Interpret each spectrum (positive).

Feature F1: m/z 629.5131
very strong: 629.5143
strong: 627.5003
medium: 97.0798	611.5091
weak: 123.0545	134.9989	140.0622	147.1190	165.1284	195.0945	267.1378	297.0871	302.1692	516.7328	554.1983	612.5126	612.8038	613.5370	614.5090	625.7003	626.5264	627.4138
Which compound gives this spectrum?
Ion formula probably C40H69O5+. This scan alone may not settle the call. Elutes at 13.5 min.

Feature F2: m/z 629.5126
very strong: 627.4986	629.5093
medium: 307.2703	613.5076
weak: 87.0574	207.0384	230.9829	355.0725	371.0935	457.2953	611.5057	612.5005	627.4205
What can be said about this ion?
Ion formula probably C40H69O5+. This scan alone may not settle the call. Elutes at 13.5 min.

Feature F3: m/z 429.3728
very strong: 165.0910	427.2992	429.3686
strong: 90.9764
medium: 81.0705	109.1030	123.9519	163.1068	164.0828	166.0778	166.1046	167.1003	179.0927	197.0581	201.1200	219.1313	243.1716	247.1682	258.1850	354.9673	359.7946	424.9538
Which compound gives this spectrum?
Ion formula probably C29H49O2+. Elutes at 13.5 min.

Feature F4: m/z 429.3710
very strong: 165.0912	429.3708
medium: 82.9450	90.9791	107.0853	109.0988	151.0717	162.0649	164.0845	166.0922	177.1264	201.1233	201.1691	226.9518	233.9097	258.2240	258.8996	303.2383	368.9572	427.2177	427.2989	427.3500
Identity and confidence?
Ion formula probably C29H49O2+. Elutes at 13.6 min.

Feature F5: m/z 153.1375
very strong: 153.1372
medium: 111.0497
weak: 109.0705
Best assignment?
Ion formula probably C9H17N2+. This scan alone may not settle the call. Elutes at 13.7 min.

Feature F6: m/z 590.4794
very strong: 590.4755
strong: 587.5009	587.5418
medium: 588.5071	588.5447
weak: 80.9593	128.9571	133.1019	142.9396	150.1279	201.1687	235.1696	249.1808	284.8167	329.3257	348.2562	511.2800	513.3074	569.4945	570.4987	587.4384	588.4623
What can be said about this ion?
Ion formula probably C34H65NNaO5+. Another ion of the same compound would help confirm this. Some main peaks are unassigned, so the spectrum may be mixed. Elutes at 13.7 min.

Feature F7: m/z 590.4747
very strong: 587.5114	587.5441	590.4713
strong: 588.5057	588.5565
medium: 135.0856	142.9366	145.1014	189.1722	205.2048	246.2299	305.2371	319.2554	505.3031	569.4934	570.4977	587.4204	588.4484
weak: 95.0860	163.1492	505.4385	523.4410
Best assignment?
Ion formula probably C34H65NNaO5+. This scan alone may not settle the call. Some main peaks are unassigned, so the spectrum may be mixed. Elutes at 13.8 min.

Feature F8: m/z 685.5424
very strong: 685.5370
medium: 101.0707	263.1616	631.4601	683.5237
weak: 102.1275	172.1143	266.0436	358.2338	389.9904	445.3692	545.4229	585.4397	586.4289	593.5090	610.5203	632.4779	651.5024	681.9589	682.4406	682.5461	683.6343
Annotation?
Fragments with one fitting formula: 102.1275 C6H16N+, 101.0707 C4H9N2O+. Formula: undetermined. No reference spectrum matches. Elutes at 13.8 min.

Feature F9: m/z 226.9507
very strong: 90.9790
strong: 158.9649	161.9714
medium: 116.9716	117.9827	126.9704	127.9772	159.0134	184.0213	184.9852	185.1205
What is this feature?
Likely inorganic or metal-containing ion. Estimated probability 0.80. Elutes at 13.8 min.

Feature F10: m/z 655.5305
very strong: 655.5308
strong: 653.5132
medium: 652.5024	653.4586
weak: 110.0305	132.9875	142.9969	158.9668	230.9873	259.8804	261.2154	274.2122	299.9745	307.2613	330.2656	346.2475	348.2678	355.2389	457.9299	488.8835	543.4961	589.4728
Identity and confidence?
Likely inorganic or metal-containing ion. This scan alone may not settle the call. Estimated probability 0.68. Elutes at 13.8 min.

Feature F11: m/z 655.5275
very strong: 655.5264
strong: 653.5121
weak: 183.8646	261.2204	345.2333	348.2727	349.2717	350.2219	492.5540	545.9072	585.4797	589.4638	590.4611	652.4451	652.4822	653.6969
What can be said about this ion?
Likely inorganic or metal-containing ion. This scan alone may not settle the call. Estimated probability 0.76. Elutes at 13.9 min.

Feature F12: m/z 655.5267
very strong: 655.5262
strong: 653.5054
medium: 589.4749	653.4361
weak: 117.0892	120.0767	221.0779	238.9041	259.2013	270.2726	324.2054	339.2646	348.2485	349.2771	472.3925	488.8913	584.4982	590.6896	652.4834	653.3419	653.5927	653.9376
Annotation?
Likely inorganic or metal-containing ion. This scan alone may not settle the call. Estimated probability 0.75. Elutes at 13.9 min.

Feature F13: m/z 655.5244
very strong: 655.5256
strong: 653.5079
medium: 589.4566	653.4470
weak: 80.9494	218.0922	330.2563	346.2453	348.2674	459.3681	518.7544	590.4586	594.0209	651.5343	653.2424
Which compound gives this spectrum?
Likely inorganic or metal-containing ion. This scan alone may not settle the call. Estimated probability 0.75. Elutes at 13.9 min.

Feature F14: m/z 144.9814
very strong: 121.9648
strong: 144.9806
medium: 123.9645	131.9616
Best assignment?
Likely inorganic or metal-containing ion. Estimated probability 0.80. Elutes at 13.9 min.

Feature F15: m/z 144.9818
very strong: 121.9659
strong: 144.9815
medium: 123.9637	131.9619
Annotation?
Likely inorganic or metal-containing ion. Estimated probability 0.80. Elutes at 13.9 min.

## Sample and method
Sample origin: Mus musculus
MS platform: maXis
Strain: C57Bl/6
Method: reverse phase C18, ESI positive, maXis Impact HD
Antibiotics: none
Treatment: high-fat diet
Material: feces
Health: T1d, NASH driven HCC
Extract: ethanol-water (9:1)
Time: 6 months
Title: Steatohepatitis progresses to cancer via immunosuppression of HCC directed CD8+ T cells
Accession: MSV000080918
